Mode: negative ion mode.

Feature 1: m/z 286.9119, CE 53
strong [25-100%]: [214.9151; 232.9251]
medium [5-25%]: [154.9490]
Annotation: Likely inorganic or metal-containing ion. Estimated probability 0.80. It comes off at 9.5 min.

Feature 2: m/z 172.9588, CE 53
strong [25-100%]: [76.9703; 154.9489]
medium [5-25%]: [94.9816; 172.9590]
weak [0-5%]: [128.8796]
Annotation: Likely inorganic or metal-containing ion. Estimated probability 0.80. It comes off at 9.5 min.

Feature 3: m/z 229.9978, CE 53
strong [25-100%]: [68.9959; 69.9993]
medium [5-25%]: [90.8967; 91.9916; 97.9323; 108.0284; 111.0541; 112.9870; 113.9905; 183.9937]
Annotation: Best ion formula, uncertain: C4H3F6O4-. What was isolated is the M+1 isotope of that ion. Estimated probability 0.69. It comes off at 9.7 min.

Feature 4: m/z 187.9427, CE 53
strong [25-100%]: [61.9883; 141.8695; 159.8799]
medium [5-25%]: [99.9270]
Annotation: Likely inorganic or metal-containing ion. Estimated probability 0.80. The spectrum may be mixed. It comes off at 9.6 min.

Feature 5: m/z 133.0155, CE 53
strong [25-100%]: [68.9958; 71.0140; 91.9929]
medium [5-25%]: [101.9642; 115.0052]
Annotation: Best ion formula, uncertain: C5HN4O-. A better scan would help confirm this. The spectrum may be mixed. It comes off at 9.8 min.

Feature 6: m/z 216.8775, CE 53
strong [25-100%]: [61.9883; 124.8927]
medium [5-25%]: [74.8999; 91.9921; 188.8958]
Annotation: Likely inorganic or metal-containing ion. Estimated probability 0.80. It comes off at 9.7 min.

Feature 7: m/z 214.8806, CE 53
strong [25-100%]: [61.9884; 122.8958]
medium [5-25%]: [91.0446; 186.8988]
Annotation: Likely inorganic or metal-containing ion. Estimated probability 0.80. It comes off at 9.6 min.

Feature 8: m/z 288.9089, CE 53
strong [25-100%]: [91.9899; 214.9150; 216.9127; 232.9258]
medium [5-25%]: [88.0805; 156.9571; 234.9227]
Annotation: Likely inorganic or metal-containing ion. Estimated probability 0.80. It comes off at 9.5 min.

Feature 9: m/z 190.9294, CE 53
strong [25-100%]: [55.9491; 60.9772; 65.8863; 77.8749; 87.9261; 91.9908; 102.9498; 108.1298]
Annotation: Likely inorganic or metal-containing ion. Estimated probability 0.65. It comes off at 9.9 min.

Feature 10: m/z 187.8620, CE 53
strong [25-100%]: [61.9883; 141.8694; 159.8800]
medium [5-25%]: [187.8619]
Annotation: Likely inorganic or metal-containing ion. Estimated probability 0.80. It comes off at 9.8 min.

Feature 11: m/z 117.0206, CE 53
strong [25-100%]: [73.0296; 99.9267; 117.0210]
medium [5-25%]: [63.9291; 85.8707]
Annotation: Best ion formula, uncertain: C5HN4-. This ion alone may not settle the call. It comes off at 9.8 min.

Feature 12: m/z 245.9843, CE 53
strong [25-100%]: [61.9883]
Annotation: Candidate ion formulas, none certain: C4H9NO7PS- (75% of fragment height). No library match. It comes off at 9.6 min.

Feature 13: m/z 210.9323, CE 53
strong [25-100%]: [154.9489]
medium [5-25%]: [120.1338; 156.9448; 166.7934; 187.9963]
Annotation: Likely inorganic or metal-containing ion. Estimated probability 0.65. It comes off at 9.6 min.

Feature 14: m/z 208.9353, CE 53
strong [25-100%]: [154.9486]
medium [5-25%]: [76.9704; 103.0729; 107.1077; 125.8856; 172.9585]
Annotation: Likely inorganic or metal-containing ion. Estimated probability 0.80. It comes off at 9.8 min.

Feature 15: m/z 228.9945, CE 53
strong [25-100%]: [68.9958 [CF3-]; 112.9871]
medium [5-25%]: [182.9895 [C3HF6O2-]]
Annotation: Best ion formula, uncertain: C4H3F6O4-. Estimated probability 0.84. It comes off at 9.6 min.

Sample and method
MS platform: Thermo Q Exactive Orbitrap
Run type: blank
Dataset: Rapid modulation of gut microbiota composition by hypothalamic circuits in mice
